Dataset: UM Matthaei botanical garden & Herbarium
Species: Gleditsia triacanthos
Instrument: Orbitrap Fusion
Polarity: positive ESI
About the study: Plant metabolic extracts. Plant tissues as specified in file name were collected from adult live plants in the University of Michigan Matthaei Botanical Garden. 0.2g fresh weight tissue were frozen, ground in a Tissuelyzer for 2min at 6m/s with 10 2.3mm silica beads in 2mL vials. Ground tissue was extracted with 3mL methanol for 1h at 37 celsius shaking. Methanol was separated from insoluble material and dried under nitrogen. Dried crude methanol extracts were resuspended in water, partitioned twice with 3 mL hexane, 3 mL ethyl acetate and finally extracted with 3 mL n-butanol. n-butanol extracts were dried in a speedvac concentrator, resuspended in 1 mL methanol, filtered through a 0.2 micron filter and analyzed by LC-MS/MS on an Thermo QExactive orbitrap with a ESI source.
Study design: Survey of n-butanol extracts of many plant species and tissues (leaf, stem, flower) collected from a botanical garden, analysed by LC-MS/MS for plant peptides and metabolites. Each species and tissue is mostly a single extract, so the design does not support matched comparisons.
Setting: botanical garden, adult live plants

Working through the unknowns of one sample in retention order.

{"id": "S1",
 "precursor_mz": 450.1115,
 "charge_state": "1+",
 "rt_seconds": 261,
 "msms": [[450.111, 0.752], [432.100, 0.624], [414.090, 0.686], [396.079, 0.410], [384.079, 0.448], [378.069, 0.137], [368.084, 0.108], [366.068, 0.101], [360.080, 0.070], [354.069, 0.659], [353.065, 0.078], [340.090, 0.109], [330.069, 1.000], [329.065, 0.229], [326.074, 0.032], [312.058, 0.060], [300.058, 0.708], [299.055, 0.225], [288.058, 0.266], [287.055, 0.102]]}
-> Losses from the precursor: H2O to 432.100, 2 H2O to 414.090, 3 H2O to 396.079, C6H10O5 to 288.058. Tentative formulas, best first: C23H20N3O5S+, score 0.12.

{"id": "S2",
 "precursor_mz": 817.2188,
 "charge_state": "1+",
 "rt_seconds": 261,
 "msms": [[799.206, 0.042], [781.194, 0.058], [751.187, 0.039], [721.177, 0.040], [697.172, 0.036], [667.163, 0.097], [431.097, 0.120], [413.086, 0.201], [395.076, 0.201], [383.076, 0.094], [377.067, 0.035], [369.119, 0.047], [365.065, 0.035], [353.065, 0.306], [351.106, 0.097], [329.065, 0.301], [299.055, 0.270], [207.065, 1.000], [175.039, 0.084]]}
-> Tentatively 7-O-(6-sinapoylglucosyl)isoorientin, COc1cc(C=CC(=O)OCC2OC(Oc3cc4oc(-c5ccc(O)c(O)c5)cc(=O)c4c(O)c3C3OC(CO)C(O)C(O)C3O)C(O)C(O)C2O)cc(OC)c1O or a related isomer (C38H40O20, [M+H]+). Likely class: Flavonoids. Estimated probability 0.53.
Candidates for C38H40O20 [M+H]+, with the chance of each: 0.27 7-O-(6-sinapoylglucosyl)isoorientin, COc1cc(C=CC(=O)OCC2OC(Oc3cc4oc(-c5ccc(O)c(O)c5)cc(=O)c4c(O)c3C3OC(CO)C(O)C(O)C3O)C(O)C(O)C2O)cc(OC)c1O | 0.73 none of these
Peaks: 799.206 C38H39O19+ | 721.177 C36H33O16+ | 431.097 C21H19O10+ | 413.086 C21H17O9+ | 395.076 C21H15O8+ | 383.076 C20H15O8+ | 369.119 C17H21O9+ | 353.065 C19H13O7+ | 351.106 C17H19O8+ | 329.065 C17H13O7+ | 299.055 C16H11O6+ | 207.065 C11H11O4+ | 175.039 C10H7O3+

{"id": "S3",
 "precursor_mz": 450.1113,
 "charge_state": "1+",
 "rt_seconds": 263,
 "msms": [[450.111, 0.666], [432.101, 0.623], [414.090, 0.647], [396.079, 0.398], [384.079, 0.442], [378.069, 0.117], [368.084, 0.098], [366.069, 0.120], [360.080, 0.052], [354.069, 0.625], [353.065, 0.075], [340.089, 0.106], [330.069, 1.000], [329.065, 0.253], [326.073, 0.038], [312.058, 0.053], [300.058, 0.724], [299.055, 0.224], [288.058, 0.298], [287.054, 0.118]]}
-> Losses from the precursor: H2O to 432.101, 2 H2O to 414.090, 3 H2O to 396.079, C6H10O5 to 288.058. Tentative formulas, best first: C23H20N3O5S+, score 0.09.

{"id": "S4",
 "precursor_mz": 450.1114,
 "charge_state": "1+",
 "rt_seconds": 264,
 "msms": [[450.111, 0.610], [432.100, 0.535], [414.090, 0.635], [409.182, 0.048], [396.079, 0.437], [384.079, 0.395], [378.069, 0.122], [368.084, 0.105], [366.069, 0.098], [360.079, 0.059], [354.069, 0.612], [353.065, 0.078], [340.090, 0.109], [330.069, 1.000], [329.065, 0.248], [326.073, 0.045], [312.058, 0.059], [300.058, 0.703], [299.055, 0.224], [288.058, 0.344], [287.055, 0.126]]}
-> Losses from the precursor: H2O to 432.100, 2 H2O to 414.090, 3 H2O to 396.079, C6H10O5 to 288.058. Tentative formulas, best first: C23H20N3O5S+, score 0.31.

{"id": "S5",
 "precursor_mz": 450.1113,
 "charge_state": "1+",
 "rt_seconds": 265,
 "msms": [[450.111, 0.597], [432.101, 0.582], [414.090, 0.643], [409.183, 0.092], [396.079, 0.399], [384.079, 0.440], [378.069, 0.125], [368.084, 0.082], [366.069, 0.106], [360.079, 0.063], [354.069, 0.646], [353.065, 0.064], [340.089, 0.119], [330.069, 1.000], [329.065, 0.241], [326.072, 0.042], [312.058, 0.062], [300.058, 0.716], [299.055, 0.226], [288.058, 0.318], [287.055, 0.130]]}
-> Losses from the precursor: H2O to 432.101, 2 H2O to 414.090, 3 H2O to 396.079, C6H10O5 to 288.058. Tentative formulas, best first: C23H20N3O5S+, score 0.28.

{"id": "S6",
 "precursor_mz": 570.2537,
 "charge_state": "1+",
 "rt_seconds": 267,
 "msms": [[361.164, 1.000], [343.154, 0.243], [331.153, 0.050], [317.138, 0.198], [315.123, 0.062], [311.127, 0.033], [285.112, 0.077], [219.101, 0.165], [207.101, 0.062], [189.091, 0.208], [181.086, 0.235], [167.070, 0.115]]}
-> Tentatively COc1cc(C2Oc3c(OC)cc(CCCO)cc3C2COC2OC(CO)C(O)C(O)C2O)cc(OC)c1O or a related isomer (C27H36O12, [M+NH4]+). Likely class: 2-arylbenzofuran flavonoids. Estimated probability 0.52.
Peaks: 361.164 C20H25O6+ | 343.154 C20H23O5+ | 331.153 C19H23O5+ | 317.138 C18H21O5+ | 315.123 C18H19O5+ | 285.112 C17H17O4+ | 219.101 C13H15O3+ | 207.101 C12H15O3+ | 189.091 C12H13O2+ | 181.086 C10H13O3+ | 167.070 C9H11O3+

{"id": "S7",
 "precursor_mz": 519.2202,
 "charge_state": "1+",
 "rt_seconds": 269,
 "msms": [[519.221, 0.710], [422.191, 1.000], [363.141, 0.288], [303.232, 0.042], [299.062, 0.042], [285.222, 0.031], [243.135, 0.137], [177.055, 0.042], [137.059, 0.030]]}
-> Ion formula probably C27H35O10+. A better scan would help confirm this.

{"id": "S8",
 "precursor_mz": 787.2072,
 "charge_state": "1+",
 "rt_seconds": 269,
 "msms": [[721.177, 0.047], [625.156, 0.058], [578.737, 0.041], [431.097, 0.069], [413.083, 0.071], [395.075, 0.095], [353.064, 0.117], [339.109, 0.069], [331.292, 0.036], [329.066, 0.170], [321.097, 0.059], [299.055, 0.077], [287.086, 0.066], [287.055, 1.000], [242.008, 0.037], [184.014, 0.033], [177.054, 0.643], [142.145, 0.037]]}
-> Tentatively COc1cc(C=CC(=O)OCC2OC(Oc3c(-c4ccc(O)cc4)oc4cc(OC5OC(CO)C(O)C(O)C5O)cc(O)c4c3=O)C(O)C(O)C2O)ccc1O or a related isomer (C37H38O19, [M+H]+). Estimated probability 0.52.
Candidates for C37H38O19 [M+H]+, with the chance of each: 0.09 COc1cc(C=CC(=O)OCC2OC(OC3C(Oc4c(-c5ccc(O)cc5)oc5cc(O)cc(O)c5c4=O)OC(CO)C(O)C3O)C(O)C(O)C2O)ccc1O | 0.05 COc1cc(C=CC(=O)OCC2OC(Oc3c(-c4ccc(O)cc4)oc4cc(OC5OC(CO)C(O)C(O)C5O)cc(O)c4c3=O)C(O)C(O)C2O)ccc1O | 0.05 COc1cc(C=CC(=O)OC2C(Oc3cc(O)c4c(=O)c(OC5OC(CO)C(O)C(O)C5O)c(-c5ccc(O)cc5)oc4c3)OC(CO)C(O)C2O)ccc1O | 0.04 Allivictoside F, COc1cc(C=CC(=O)OC2C(Oc3c(-c4ccc(O)cc4)oc4cc(OC5OC(CO)C(O)C(O)C5O)cc(O)c4c3=O)OC(CO)C(O)C2O)ccc1O | 0.77 none of these
Peaks: 721.177 C36H33O16+ | 625.156 C31H29O14+ | 431.097 C21H19O10+ | 395.075 C21H15O8+ | 339.109 C16H19O8+ | 329.066 C17H13O7+ | 321.097 C16H17O7+ | 299.055 C16H11O6+ | 287.055 C15H11O6+ | 177.054 C10H9O3+

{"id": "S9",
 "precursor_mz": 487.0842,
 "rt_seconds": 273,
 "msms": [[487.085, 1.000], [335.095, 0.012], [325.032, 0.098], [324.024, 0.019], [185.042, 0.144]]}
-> Tentatively Hyperoside, O=c1c(OC2OC(CO)C(O)C(O)C2O)c(-c2ccc(O)c(O)c2)oc2cc(O)cc(O)c12 or a related isomer (C21H20O12, [M+Na]+). Likely class: Flavonoids. Estimated probability 0.65.
Candidates for C21H20O12 [M+Na]+, with the chance of each: 0.65 Hyperoside, O=c1c(OC2OC(CO)C(O)C(O)C2O)c(-c2ccc(O)c(O)c2)oc2cc(O)cc(O)c12 | 0.08 Isoquercitroside, O=c1c(OC2OC(C(O)CO)C(O)C2O)c(-c2ccc(O)c(O)c2)oc2cc(O)cc(O)c12 | 0.27 none of these
Peaks: 487.085 precursor | 325.032 C15H10NaO7+ | 324.024 C15H9NaO7+• | 185.042 C6H10NaO5+

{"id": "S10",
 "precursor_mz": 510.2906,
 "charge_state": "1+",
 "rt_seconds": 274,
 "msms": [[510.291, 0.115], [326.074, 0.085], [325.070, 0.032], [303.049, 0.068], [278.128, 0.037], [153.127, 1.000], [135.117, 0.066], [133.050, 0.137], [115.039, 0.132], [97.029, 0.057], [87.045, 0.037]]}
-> Ion formula probably C23H44NO11+. Estimated probability 0.61.
Peaks: 510.291 precursor | 326.074 C10H16NO11+ | 153.127 C10H17O+ | 135.117 C10H15+ | 133.050 C5H9O4+ | 115.039 C5H7O3+ | 97.029 C5H5O2+

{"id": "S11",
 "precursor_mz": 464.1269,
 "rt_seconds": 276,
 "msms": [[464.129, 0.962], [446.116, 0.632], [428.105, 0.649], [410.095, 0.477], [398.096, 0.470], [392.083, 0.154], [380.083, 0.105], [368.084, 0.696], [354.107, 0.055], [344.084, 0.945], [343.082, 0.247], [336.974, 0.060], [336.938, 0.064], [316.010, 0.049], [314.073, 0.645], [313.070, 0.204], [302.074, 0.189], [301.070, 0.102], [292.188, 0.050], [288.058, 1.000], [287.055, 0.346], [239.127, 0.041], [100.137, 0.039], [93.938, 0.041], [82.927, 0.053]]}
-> Composition C22H23O11+; not identified further. What was isolated is the M+1 isotope of that ion.

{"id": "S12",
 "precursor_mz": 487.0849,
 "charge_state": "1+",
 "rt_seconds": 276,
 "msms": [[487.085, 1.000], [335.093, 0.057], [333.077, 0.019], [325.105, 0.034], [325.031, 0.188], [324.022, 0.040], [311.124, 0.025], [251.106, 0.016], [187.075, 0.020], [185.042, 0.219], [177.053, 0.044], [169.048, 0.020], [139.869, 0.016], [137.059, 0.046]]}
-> Tentatively Hyperoside, O=c1c(OC2OC(CO)C(O)C(O)C2O)c(-c2ccc(O)c(O)c2)oc2cc(O)cc(O)c12 or a related isomer (C21H20O12, [M+Na]+). Likely class: Flavonoids. Estimated probability 0.61.
Candidates for C21H20O12 [M+Na]+, with the chance of each: 0.61 Hyperoside, O=c1c(OC2OC(CO)C(O)C(O)C2O)c(-c2ccc(O)c(O)c2)oc2cc(O)cc(O)c12 | 0.08 Isoquercitroside, O=c1c(OC2OC(C(O)CO)C(O)C2O)c(-c2ccc(O)c(O)c2)oc2cc(O)cc(O)c12 | 0.31 none of these
Peaks: 487.085 precursor | 335.093 C20H15O5+ | 333.077 C20H13O5+ | 325.105 C17H18NaO5+ | 325.031 C15H10NaO7+ | 251.106 C17H15O2+ | 187.075 C12H11O2+ | 185.042 C6H10NaO5+ | 177.053 C8H10NaO3+ | 169.048 C6H10NaO4+

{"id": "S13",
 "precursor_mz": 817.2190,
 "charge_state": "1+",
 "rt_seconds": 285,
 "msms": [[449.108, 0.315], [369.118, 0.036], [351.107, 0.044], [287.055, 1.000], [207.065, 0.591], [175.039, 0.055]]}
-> Tentatively COc1cc(C=CC(=O)OCC2OC(Oc3cc(O)c4c(=O)c(OC5OC(CO)C(O)C(O)C5O)c(-c5ccc(O)cc5)oc4c3)C(O)C(O)C2O)cc(OC)c1O or a related isomer (C38H40O20, [M+H]+). Likely class: Flavonoids. Estimated probability 0.53.
Candidates for C38H40O20 [M+H]+, with the chance of each: 0.24 COc1cc(C=CC(=O)OCC2OC(Oc3cc(O)c4c(=O)c(OC5OC(CO)C(O)C(O)C5O)c(-c5ccc(O)cc5)oc4c3)C(O)C(O)C2O)cc(OC)c1O | 0.13 COc1cc(C=CC(=O)OCC2OC(Oc3ccc(-c4oc5cc(O)cc(O)c5c(=O)c4OC4OC(CO)C(O)C(O)C4O)cc3)C(O)C(O)C2O)cc(OC)c1O | 0.10 COc1cc(C=CC(=O)OC2C(COC3OC(CO)C(O)C(O)C3O)OC(Oc3cc4c(O)cc(=O)cc-4oc3-c3ccc(O)c(O)c3)C(O)C2O)cc(OC)c1O | 0.09 COc1cc(C=CC(=O)OCC2OC(Oc3c(-c4ccc(O)cc4)oc4cc(OC5OC(CO)C(O)C(O)C5O)cc(O)c4c3=O)C(O)C(O)C2O)cc(OC)c1O | 0.05 COc1cc(C=CC(=O)OC2C(Oc3c(-c4ccc(OC5OC(CO)C(O)C(O)C5O)cc4)oc4cc(O)cc(O)c4c3=O)OC(CO)C(O)C2O)cc(OC)c1O | 0.39 none of these
Peaks: 449.108 C21H21O11+ | 351.107 C17H19O8+ | 287.055 C15H11O6+ | 207.065 C11H11O4+ | 175.039 C10H7O3+

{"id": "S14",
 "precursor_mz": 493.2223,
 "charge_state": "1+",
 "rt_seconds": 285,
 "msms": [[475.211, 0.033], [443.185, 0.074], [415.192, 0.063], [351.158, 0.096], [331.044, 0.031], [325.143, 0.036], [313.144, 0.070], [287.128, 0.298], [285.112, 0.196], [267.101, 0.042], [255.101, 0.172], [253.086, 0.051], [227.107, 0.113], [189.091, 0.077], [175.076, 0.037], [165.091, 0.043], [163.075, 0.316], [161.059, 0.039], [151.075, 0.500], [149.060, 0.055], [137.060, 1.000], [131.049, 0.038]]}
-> Ion formula probably C29H33O7+. Estimated probability 0.81.
Peaks: 443.185 C28H27O5+ | 415.192 C27H27O4+ | 351.158 C22H23O4+ | 313.144 C19H21O4+ | 287.128 C17H19O4+ | 285.112 C17H17O4+ | 267.101 C17H15O3+ | 255.101 C16H15O3+ | 253.086 C16H13O3+ | 227.107 C15H15O2+ | 189.091 C12H13O2+ | 165.091 C10H13O2+ | 163.075 C10H11O2+ | 151.075 C9H11O2+ | 149.060 C9H9O2+ | 137.060 C8H9O2+

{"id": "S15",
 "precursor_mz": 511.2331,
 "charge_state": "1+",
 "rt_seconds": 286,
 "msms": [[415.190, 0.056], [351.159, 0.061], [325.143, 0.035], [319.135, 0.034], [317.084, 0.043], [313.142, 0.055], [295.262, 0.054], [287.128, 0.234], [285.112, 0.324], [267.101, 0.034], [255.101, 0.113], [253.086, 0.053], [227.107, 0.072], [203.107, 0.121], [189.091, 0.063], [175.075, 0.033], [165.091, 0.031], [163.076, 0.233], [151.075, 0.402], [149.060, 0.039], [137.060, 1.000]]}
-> Ion formula probably C29H35O8+. Estimated probability 0.69.
Peaks: 415.190 C27H27O4+ | 351.159 C22H23O4+ | 287.128 C17H19O4+ | 285.112 C17H17O4+ | 255.101 C16H15O3+ | 253.086 C16H13O3+ | 227.107 C15H15O2+ | 203.107 C13H15O2+ | 189.091 C12H13O2+ | 163.076 C10H11O2+ | 151.075 C9H11O2+ | 137.060 C8H9O2+
